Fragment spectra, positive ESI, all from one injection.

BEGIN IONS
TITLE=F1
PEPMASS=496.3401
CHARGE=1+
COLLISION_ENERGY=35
184.0364 100 C4H11NO5P+
323.8069 2
367.8174 2
369.2072 2
411.4731 2
414.9026 1
478.4736 73
END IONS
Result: Tentative composition C24H51NO7P+. Confidence 0.66. RT 5155 s.

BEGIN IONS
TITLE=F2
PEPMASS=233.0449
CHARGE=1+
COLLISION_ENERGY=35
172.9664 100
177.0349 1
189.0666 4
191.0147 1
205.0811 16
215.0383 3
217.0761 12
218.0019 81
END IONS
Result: Likely inorganic or metal-containing ion. This scan alone may not settle the call. Confidence 0.78. RT 5135 s.

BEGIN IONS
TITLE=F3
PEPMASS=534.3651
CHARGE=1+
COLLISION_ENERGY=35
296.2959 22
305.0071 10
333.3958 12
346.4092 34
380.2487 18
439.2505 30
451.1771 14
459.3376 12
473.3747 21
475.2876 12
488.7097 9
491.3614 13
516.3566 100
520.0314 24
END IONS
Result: Neutral losses: H2O to 516.3566, HNCO to 491.3614. No formula scored well. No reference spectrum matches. RT 5129 s.

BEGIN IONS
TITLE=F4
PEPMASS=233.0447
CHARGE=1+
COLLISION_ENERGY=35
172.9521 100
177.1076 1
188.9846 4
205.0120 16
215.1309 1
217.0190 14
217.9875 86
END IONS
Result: Likely inorganic or metal-containing ion. Confidence 0.80. RT 5140 s.

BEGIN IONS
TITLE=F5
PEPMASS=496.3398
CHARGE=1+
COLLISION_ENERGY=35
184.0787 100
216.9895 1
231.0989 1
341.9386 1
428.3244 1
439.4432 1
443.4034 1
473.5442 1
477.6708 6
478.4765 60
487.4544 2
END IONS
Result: Tentative composition C24H51NO7P+. Some main peaks are unassigned, so the spectrum may be mixed. RT 5157 s.

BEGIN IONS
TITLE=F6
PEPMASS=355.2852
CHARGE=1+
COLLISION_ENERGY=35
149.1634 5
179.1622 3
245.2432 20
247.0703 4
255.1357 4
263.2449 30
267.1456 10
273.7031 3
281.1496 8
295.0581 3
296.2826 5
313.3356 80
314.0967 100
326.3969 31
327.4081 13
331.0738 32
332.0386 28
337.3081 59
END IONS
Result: Tentative composition C21H39O4+. This scan alone may not settle the call. Some main peaks are unassigned, so the spectrum may be mixed. RT 5127 s.

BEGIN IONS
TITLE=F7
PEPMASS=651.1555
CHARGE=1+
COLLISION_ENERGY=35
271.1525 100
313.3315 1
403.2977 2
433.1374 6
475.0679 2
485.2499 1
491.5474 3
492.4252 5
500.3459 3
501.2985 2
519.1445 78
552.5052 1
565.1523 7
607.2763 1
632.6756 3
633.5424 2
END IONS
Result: Ranked ion formulas (unconfirmed): C37H26F3N2O4S+, score 0.28. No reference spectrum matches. RT 5156 s.

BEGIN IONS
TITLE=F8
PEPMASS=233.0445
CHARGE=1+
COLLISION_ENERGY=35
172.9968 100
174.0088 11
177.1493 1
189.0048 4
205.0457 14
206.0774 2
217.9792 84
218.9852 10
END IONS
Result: Likely inorganic or metal-containing ion. This scan alone may not settle the call. Confidence 0.78. RT 5147 s.

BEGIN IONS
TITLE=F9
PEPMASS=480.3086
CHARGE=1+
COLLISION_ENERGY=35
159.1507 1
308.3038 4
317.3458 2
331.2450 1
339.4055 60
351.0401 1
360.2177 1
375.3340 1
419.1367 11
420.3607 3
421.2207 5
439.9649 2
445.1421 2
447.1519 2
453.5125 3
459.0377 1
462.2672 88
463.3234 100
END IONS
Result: Tentative composition C23H47NO7P+. This scan alone may not settle the call. Some main peaks are unassigned, so the spectrum may be mixed. RT 5142 s.

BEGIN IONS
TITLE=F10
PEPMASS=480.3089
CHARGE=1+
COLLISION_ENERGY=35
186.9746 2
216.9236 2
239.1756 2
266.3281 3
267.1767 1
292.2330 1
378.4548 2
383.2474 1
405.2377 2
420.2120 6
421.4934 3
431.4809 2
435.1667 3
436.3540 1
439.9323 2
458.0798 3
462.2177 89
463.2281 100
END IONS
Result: Tentative composition C23H47NO7P+. This scan alone may not settle the call. Some main peaks are unassigned, so the spectrum may be mixed. RT 5140 s.

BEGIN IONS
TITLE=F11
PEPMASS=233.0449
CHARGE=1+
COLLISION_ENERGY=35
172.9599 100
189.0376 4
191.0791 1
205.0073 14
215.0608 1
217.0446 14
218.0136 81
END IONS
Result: Likely inorganic or metal-containing ion. This scan alone may not settle the call. Confidence 0.78. RT 5137 s.

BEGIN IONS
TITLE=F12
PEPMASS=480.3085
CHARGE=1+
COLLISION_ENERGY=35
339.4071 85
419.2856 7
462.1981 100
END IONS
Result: Tentative composition C23H47NO7P+. This scan alone may not settle the call. Some main peaks are unassigned, so the spectrum may be mixed. RT 5147 s.

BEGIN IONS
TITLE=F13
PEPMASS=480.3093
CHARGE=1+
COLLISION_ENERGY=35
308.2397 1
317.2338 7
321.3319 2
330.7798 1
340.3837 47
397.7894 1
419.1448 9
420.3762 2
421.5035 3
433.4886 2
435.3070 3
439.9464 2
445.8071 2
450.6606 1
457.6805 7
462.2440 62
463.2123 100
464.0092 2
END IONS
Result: Tentative composition C23H47NO7P+. This scan alone may not settle the call. Some main peaks are unassigned, so the spectrum may be mixed. RT 5138 s.

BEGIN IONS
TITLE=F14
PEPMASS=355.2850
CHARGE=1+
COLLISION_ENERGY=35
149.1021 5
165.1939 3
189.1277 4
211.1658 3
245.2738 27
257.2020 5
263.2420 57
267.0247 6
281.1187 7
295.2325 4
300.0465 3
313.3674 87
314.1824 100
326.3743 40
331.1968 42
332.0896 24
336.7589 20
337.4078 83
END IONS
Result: Tentative composition C21H39O4+. This scan alone may not settle the call. Some main peaks are unassigned, so the spectrum may be mixed. RT 5130 s.

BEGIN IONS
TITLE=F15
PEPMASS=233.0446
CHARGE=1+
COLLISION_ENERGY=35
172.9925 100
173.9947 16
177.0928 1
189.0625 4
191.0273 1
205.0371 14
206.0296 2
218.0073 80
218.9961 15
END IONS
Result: Likely inorganic or metal-containing ion. This scan alone may not settle the call. Confidence 0.78. RT 5144 s.

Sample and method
Listed for the study as a whole: Petroselinum crispum, blank sample
Mass spectrometer: LTQ-FT (Thermo Fisher Scientific)
Sample: cultivar: Paramount; organism: Petroselinum crispum; tissue: shoot; treatment: cultivation shelf grown
Study: LC-MS analysis of parsley
Accession: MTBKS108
